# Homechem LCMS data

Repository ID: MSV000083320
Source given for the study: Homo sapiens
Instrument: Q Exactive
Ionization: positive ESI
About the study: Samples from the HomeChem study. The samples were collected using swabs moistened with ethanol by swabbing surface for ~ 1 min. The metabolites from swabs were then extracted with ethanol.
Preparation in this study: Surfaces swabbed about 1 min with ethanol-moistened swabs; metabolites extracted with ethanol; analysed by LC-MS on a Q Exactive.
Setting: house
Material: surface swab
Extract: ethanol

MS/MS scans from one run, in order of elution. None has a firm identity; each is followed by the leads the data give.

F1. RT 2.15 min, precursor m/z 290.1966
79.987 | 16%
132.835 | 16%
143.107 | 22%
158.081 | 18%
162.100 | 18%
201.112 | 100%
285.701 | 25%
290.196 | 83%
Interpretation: Best ion formula, uncertain: C14H28NO5+. A better scan would help confirm this. Confidence 0.72.
Annotated peaks: 143.107 C8H15O2+ | 158.081 C7H12NO3+ | 201.112 C10H17O4+ loss of C4H11NO | 290.196 C14H28NO5+ (precursor)

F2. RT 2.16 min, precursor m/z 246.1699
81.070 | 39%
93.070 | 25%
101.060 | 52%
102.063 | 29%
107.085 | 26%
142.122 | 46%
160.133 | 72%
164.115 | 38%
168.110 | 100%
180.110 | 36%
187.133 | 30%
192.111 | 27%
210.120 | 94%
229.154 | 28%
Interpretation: Ion formula C12H24NO4+; adduct and structure open. A better scan would help confirm this.

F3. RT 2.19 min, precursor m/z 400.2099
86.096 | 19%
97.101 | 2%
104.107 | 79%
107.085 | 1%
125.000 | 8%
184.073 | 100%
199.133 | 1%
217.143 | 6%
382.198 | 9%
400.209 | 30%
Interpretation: Tentatively the lipid LPC 8:0;O (C16H34NO8P, [M+H]+). Confidence 0.62.
Annotated peaks: 86.096 C5H12N+ | 104.107 C5H14NO+ | 125.000 C2H6O4P+ | 184.073 C5H15NO4P+ | 217.143 C11H21O4+ | 382.198 C16H33NO7P+ loss of H2O | 400.209 C16H35NO8P+ (precursor)

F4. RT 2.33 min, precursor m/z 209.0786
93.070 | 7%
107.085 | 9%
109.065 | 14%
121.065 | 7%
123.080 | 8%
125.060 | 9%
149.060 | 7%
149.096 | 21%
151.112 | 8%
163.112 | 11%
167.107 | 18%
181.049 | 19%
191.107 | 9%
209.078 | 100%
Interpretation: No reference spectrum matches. Formula: undetermined. Low-mass fragments fit 125.060 C7H9O2+, 123.080 C8H11O+, 109.065 C7H9O+, 107.085 C8H11+, 93.070 C7H9+.

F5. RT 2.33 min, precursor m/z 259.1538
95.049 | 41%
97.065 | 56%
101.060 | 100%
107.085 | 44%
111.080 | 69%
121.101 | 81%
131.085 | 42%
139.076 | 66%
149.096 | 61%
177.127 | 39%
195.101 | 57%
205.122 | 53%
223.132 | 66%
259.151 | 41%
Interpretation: Ion C13H23O5+, likely [M+H]+ of C13H22O5; structure open. Confidence 0.81.
Annotated peaks: 95.049 C6H7O+ | 97.065 C6H9O+ | 101.060 C5H9O2+ | 107.085 C8H11+ | 111.080 C7H11O+ | 121.101 C9H13+ | 131.085 C10H11+ | 139.076 C8H11O2+ | 149.096 C10H13O+ | 177.127 C12H17O+ loss of CH6O4 | 195.101 C11H15O3+ loss of C2H8O2 | 205.122 C13H17O2+ loss of 3 H2O | 223.132 C13H19O3+ loss of 2 H2O | 259.151 C13H23O5+ (precursor)

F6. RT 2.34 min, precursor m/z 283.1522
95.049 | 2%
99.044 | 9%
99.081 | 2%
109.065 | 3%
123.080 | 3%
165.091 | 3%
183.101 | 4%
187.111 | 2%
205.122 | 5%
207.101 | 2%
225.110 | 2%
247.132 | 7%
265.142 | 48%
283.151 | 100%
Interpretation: Best ion formula, uncertain: C13H24NaO5+. A better scan would help confirm this. Confidence 0.87.
Annotated peaks: 95.049 C6H7O+ | 99.044 C5H7O2+ | 99.081 C6H11O+ | 109.065 C7H9O+ | 123.080 C8H11O+ | 165.091 C10H13O2+ | 183.101 C10H15O3+ | 187.111 C13H15O+ loss of H9NaO4 | 205.122 C13H17O2+ loss of H7NaO3 | 265.142 C13H22NaO4+ loss of H2O | 283.151 C13H24NaO5+ (precursor)

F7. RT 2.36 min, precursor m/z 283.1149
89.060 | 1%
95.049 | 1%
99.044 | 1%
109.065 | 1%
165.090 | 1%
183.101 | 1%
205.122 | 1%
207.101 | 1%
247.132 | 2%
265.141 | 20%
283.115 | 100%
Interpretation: Ion formula C12H20NaO6+; adduct and structure open. A better scan would help confirm this.

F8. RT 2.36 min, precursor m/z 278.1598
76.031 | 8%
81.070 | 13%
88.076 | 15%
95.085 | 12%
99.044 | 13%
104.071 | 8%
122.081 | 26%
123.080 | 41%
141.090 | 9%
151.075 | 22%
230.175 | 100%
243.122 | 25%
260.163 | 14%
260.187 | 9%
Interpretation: Best ion formula, uncertain: C12H24NO6+. A better scan would help confirm this. Confidence 0.88.
Annotated peaks: 81.070 C6H9+ | 95.085 C7H11+ | 99.044 C5H7O2+ | 123.080 C8H11O+ | 141.090 C8H13O2+ | 151.075 C9H11O2+ | 243.122 C12H19O5+ loss of H2O + NH3

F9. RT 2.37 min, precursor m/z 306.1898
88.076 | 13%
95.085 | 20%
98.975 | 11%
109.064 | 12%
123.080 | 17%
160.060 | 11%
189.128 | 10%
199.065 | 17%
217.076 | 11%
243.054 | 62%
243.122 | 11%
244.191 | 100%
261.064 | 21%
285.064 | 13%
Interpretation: Tentatively amiprilose, CN(C)CCCOC1C(C(O)CO)OC2OC(C)(C)OC21 or a related isomer (C14H27NO6, [M+H]+). A better scan would help confirm this. Confidence 0.51.
Annotated peaks: 88.076 C4H10NO+ | 95.085 C7H11+ | 109.064 C7H9O+ | 123.080 C8H11O+ | 160.060 C6H10NO4+ | 189.128 C13H17O+ | 243.122 C12H19O5+ loss of C2H9NO | 244.191 C13H26NO3+ loss of CH2O3
Candidates for C14H27NO6 [M+H]+, with the chance of each: 51% amiprilose, CN(C)CCCOC1C(C(O)CO)OC2OC(C)(C)OC21 | 49% none of these

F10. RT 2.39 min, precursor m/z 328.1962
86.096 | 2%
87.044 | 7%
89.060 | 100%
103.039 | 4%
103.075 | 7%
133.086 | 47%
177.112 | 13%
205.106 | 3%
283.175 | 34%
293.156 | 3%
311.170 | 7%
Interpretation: Likely O=COCCOCCOCCOCCOCCOCCO (C13H26O8, [M+NH4]+). Confidence 0.73.
Annotated peaks: 87.044 C4H7O2+ | 89.060 C4H9O2+ (piece *CCOCCO) | 103.039 C4H7O3+ | 103.075 C5H11O2+ | 133.086 C6H13O3+ (piece *CCOCCOCCO) | 177.112 C8H17O4+ (piece *CCOCCOCCOCCO) | 283.175 C12H27O7+ loss of CH3NO | 311.170 C13H27O8+ loss of NH3
Candidates for C13H26O8 [M+NH4]+, with the chance of each: 73% O=COCCOCCOCCOCCOCCOCCO | 27% none of these

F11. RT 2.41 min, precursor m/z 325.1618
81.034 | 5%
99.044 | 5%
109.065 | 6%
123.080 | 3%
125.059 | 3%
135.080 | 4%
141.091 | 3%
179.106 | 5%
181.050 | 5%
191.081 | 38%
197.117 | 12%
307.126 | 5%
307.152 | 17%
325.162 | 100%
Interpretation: Ion C15H26NaO6+, likely [M+Na]+ of C15H26O6; structure open. A better scan would help confirm this. Confidence 0.84.
Annotated peaks: 81.034 C5H5O+ | 99.044 C5H7O2+ | 109.065 C7H9O+ | 123.080 C8H11O+ | 125.059 C7H9O2+ | 141.091 C8H13O2+ | 179.106 C11H15O2+ | 197.117 C11H17O3+ | 307.152 C15H24NaO5+ loss of H2O | 325.162 C15H26NaO6+ (precursor)

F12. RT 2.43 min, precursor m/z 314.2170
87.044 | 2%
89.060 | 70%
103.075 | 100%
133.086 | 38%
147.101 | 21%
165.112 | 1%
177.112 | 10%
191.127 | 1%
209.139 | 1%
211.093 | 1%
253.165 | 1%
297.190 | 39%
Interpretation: Likely hexaethylene glycol monomethyl ether, COCCOCCOCCOCCOCCOCCO (C13H28O7, [M+NH4]+). Confidence 0.80.
Annotated peaks: 89.060 C4H9O2+ | 103.075 C5H11O2+ (piece *CCOCCOC) | 133.086 C6H13O3+ | 147.101 C7H15O3+ (piece *CCOCCOCCOC) | 297.190 C13H29O7+ loss of NH3
Candidates for C13H28O7 [M+NH4]+, with the chance of each: 80% hexaethylene glycol monomethyl ether, COCCOCCOCCOCCOCCOCCO | 20% none of these

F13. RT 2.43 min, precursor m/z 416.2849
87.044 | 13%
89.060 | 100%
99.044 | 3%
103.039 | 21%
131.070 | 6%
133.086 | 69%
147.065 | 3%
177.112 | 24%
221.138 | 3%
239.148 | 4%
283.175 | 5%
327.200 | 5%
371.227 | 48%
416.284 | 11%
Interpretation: Ion C18H42NO9+, likely [M+NH4]+ of C18H38O9; structure open. Confidence 0.83.
Annotated peaks: 87.044 C4H7O2+ | 89.060 C4H9O2+ | 103.039 C4H7O3+ | 131.070 C6H11O3+ | 133.086 C6H13O3+ | 177.112 C8H17O4+ | 283.175 C12H27O7+ | 327.200 C14H31O8+ loss of C4H11NO | 371.227 C16H35O9+ loss of C2H7N | 416.284 C18H42NO9+ (precursor)
Candidates for C18H38O9 [M+NH4]+, with the chance of each: 41% 3,6,9,12,15,18,21,24-octaoxahexacosan-1-ol, CCOCCOCCOCCOCCOCCOCCOCCOCCO | 59% none of these

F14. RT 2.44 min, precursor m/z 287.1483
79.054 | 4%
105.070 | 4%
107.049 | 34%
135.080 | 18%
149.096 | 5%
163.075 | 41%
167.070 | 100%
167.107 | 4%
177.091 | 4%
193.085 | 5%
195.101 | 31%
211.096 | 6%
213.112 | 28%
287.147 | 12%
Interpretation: [M+H]+ of C14H22O6; best candidate, uncertain: COc1cc(CCCO)cc(OC)c1OC(CO)CO. Likely class: Benzene and substituted derivatives. Confidence 0.67.
Annotated peaks: 107.049 C7H7O+ | 149.096 C10H13O+ | 167.070 C9H11O3+ | 177.091 C11H13O2+ | 193.085 C11H13O3+ loss of C3H10O3 | 195.101 C11H15O3+ loss of C3H8O3 | 211.096 C11H15O4+ loss of C3H8O2 | 213.112 C11H17O4+ loss of C3H6O2 | 287.147 C14H23O6+ (precursor)
Candidates for C14H22O6 [M+H]+, with the chance of each: 67% COc1cc(CCCO)cc(OC)c1OC(CO)CO | 33% none of these

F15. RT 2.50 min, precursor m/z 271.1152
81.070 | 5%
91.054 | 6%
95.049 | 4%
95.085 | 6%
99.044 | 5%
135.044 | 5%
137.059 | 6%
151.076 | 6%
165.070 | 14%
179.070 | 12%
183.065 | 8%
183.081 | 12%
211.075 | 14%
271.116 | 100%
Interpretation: Ion C11H20NaO6+, likely [M+Na]+ of C11H20O6; structure open. This ion alone may not settle the call. Confidence 0.72.
Annotated peaks: 81.070 C6H9+ | 91.054 C7H7+ | 95.049 C6H7O+ | 95.085 C7H11+ | 99.044 C5H7O2+ | 135.044 C8H7O2+ | 137.059 C8H9O2+ | 151.076 C9H11O2+ | 179.070 C10H11O3+ loss of CH9NaO3 | 183.065 C9H11O4+ loss of C2H9NaO2 | 271.116 C11H20NaO6+ (precursor)

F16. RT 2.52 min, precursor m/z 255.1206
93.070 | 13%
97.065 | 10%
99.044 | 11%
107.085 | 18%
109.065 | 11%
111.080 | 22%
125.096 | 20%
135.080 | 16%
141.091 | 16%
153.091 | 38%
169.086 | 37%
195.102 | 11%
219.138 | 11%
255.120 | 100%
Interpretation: Best ion formula, uncertain: C11H20NaO5+. This ion alone may not settle the call. Confidence 0.85.
Annotated peaks: 93.070 C7H9+ | 97.065 C6H9O+ | 99.044 C5H7O2+ | 107.085 C8H11+ | 109.065 C7H9O+ | 111.080 C7H11O+ | 141.091 C8H13O2+ | 153.091 C9H13O2+ | 169.086 C9H13O3+ loss of C2H7NaO2 | 195.102 C11H15O3+ loss of H5NaO2 | 255.120 C11H20NaO5+ (precursor)

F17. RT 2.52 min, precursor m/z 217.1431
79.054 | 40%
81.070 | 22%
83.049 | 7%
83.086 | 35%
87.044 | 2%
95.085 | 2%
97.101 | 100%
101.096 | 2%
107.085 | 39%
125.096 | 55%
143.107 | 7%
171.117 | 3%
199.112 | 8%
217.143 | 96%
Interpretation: Tentatively the lipid MG 8:0;O (C11H22O5, [M+H-H2O]+). Confidence 0.71.
Annotated peaks: 79.054 C6H7+ | 81.070 C6H9+ | 83.049 C5H7O+ | 83.086 C6H11+ | 97.101 C7H13+ | 107.085 C8H11+ | 143.107 C8H15O2+ loss of C3H6O2 | 217.143 C11H21O4+ (precursor)

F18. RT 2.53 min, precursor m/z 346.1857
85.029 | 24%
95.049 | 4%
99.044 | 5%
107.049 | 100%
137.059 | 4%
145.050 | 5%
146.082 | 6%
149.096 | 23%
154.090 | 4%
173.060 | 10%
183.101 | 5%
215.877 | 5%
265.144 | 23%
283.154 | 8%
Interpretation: Tentatively Rhododendrin, CC(CCc1ccc(O)cc1)OC1OC(CO)C(O)C(O)C1O or a related isomer (C16H24O7, [M+NH4]+). Confidence 0.56.
Annotated peaks: 85.029 C4H5O2+ | 95.049 C6H7O+ | 99.044 C5H7O2+ | 107.049 C7H7O+ | 137.059 C8H9O2+ | 145.050 C6H9O4+ | 149.096 C10H13O+ | 173.060 C11H9O2+ | 183.101 C10H15O3+ | 265.144 C15H21O4+ loss of CH7NO3 | 283.154 C15H23O5+ loss of CH5NO2
Candidates for C16H24O7 [M+NH4]+, with the chance of each: 56% Rhododendrin, CC(CCc1ccc(O)cc1)OC1OC(CO)C(O)C(O)C1O | 12% CC(O)CCc1ccc(OC2OC(CO)C(O)C(O)C2O)cc1 | 32% none of these

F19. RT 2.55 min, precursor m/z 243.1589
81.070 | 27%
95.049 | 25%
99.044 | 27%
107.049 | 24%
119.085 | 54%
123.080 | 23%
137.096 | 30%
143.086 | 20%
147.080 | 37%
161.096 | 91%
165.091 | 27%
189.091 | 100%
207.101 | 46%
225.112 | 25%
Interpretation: Ion C13H23O4+, likely [M+H]+ of C13H22O4; structure open. Confidence 0.80.
Annotated peaks: 81.070 C6H9+ | 95.049 C6H7O+ | 99.044 C5H7O2+ | 107.049 C7H7O+ | 119.085 C9H11+ | 123.080 C8H11O+ | 137.096 C9H13O+ | 143.086 C11H11+ | 147.080 C10H11O+ loss of C3H12O3 | 161.096 C11H13O+ loss of C2H10O3 | 165.091 C10H13O2+ loss of C3H10O2

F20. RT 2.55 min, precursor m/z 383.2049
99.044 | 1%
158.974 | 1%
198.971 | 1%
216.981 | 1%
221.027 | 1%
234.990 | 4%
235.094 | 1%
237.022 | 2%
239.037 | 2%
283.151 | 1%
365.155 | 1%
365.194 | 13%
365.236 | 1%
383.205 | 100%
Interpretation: Ion C18H32NaO7+, likely [M+Na]+ of C18H32O7; structure open. A better scan would help confirm this. Confidence 0.82.
Annotated peaks: 99.044 C5H7O2+ | 235.094 C11H16NaO4+ | 283.151 C13H24NaO5+ | 365.194 C18H30NaO6+ loss of H2O | 383.205 C18H32NaO7+ (precursor)

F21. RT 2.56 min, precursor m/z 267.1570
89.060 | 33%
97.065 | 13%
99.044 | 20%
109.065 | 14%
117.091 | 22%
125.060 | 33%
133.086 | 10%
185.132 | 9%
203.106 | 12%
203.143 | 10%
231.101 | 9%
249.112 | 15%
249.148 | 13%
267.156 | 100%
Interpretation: Ion formula C13H24NaO4+; adduct and structure open. A better scan would help confirm this. Confidence 0.93.
Annotated peaks: 89.060 C4H9O2+ | 97.065 C6H9O+ | 99.044 C5H7O2+ | 109.065 C7H9O+ | 117.091 C6H13O2+ | 125.060 C7H9O2+ | 133.086 C6H13O3+ | 267.156 C13H24NaO4+ (precursor)
Candidates for C13H24O4 [M+Na]+, with the chance of each: 23% 6-(1-hydroxybutyl)-2,2,6-trimethyloxane-3-carboxylic acid, CCCC(O)C1(C)CCC(C(=O)O)C(C)(C)O1 | 8% CC(C)C(O)C1(C)CCC(C(=O)O)C(C)(C)O1 | 3% COC(=O)C1CCC(C)(C(C)(C)O)OC1(C)C | 66% none of these

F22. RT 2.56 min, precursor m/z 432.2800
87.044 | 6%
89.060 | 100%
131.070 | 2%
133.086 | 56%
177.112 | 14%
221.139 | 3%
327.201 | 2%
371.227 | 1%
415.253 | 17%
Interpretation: Likely Nonaethylene glycol, OCCOCCOCCOCCOCCOCCOCCOCCOCCO (C18H38O10, [M+NH4]+). Likely class: Organooxygen compounds. Confidence 0.88.
Annotated peaks: 87.044 C4H7O2+ | 89.060 C4H9O2+ (piece *CCOCCO) | 133.086 C6H13O3+ (piece *CCOCCOCCO) | 177.112 C8H17O4+ (piece *CCOCCOCCOCCO) | 415.253 C18H39O10+ loss of NH3
Candidates for C18H38O10 [M+NH4]+, with the chance of each: 88% Nonaethylene glycol, OCCOCCOCCOCCOCCOCCOCCOCCOCCO | 12% none of these

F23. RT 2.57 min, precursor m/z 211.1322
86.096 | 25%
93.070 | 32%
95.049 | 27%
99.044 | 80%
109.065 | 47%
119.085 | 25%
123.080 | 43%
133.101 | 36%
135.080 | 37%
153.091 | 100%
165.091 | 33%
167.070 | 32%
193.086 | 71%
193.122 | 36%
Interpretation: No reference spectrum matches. Formula: undetermined. Precursor loses H2O to 193.122, C2H6O to 165.091. Low-mass fragments fit 133.101 C10H13+, 123.080 C8H11O+, 119.085 C9H11+, 109.065 C7H9O+, 99.044 C5H7O2+, 95.049 C6H7O+, 93.070 C7H9+, 86.096 C5H12N+. Commonly read as 86.096 (leucine or isoleucine immonium), though other structures fit.

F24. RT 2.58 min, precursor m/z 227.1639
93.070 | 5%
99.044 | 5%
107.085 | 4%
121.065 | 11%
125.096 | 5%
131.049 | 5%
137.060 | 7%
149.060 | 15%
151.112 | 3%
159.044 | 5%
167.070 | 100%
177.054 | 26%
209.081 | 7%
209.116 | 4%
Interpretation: Ion formula C13H23O3+; adduct and structure open. A better scan would help confirm this. Much of the strong signal is not assigned to this ion.

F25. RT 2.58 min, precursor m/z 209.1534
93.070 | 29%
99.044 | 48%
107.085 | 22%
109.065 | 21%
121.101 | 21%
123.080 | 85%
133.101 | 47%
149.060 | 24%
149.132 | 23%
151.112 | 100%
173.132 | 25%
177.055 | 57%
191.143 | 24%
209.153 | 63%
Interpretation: Ion C13H21O2+, likely [M+H]+ of C13H20O2; structure open. Confidence 0.77.
Annotated peaks: 93.070 C7H9+ | 99.044 C5H7O2+ | 107.085 C8H11+ | 109.065 C7H9O+ | 121.101 C9H13+ loss of C4H8O2 | 123.080 C8H11O+ loss of C5H10O | 133.101 C10H13+ loss of C3H8O2 | 149.132 C11H17+ loss of C2H4O2 | 151.112 C10H15O+ loss of C3H6O | 173.132 C13H17+ loss of 2 H2O | 191.143 C13H19O+ loss of H2O | 209.153 C13H21O2+ (precursor)
Candidates for C13H20O2 [M+H]+, with the chance of each: 22% CC(=O)C=CC12OC1(C)CCCC2(C)C | 9% 3,5,5-trimethyl-4-(3-oxobutyl)cyclohex-2-en-1-one, CC(=O)CCC1C(C)=CC(=O)CC1(C)C | 69% none of these

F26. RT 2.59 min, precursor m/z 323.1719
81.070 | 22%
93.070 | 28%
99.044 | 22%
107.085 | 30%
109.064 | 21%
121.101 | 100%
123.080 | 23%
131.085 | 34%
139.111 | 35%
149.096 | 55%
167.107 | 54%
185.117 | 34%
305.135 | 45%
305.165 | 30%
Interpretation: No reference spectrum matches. Formula: undetermined. Low-mass fragments fit 149.096 C10H13O+, 139.111 C9H15O+, 131.085 C10H11+, 123.080 C8H11O+, 121.101 C9H13+, 109.064 C7H9O+, 107.085 C8H11+, 99.044 C5H7O2+, 93.070 C7H9+, 81.070 C6H9+.

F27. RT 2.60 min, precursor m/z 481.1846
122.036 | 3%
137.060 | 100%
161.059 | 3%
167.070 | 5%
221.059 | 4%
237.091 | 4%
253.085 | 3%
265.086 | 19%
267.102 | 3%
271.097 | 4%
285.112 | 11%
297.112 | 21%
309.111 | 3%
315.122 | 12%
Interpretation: Best ion formula, uncertain: C27H29O8+. Confidence 0.86.
Annotated peaks: 137.060 C8H9O2+ | 167.070 C9H11O3+ | 237.091 C16H13O2+ | 265.086 C17H13O3+ | 285.112 C17H17O4+ | 297.112 C18H17O4+ | 315.122 C18H19O5+

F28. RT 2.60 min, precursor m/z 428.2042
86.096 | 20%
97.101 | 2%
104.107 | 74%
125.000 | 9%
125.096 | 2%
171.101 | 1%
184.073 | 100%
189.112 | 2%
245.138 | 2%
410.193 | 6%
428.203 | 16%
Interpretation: Probably LPC 9:1;O2, C17H34NO9P, as [M+H]+. Confidence 0.78.
Annotated peaks: 86.096 C5H12N+ | 104.107 C5H14NO+ | 125.000 C2H6O4P+ | 184.073 C5H15NO4P+ | 410.193 C17H33NO8P+ loss of H2O | 428.203 C17H35NO9P+ (precursor)

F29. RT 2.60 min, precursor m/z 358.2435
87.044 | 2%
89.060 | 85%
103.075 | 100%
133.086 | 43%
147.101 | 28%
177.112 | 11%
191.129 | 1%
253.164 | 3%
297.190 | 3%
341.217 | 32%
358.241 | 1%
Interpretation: Likely COCCOCCOCCOCCOCCOCCOCCO (C15H32O8, [M+NH4]+). Confidence 0.76.
Annotated peaks: 89.060 C4H9O2+ | 103.075 C5H11O2+ (piece *CCOCCOC) | 133.086 C6H13O3+ | 147.101 C7H15O3+ (piece *CCOCCOCCOC) | 177.112 C8H17O4+ | 341.217 C15H33O8+ loss of NH3 | 358.241 C15H36NO8+ (precursor)
Candidates for C15H32O8 [M+NH4]+, with the chance of each: 76% COCCOCCOCCOCCOCCOCCOCCO | 24% none of these
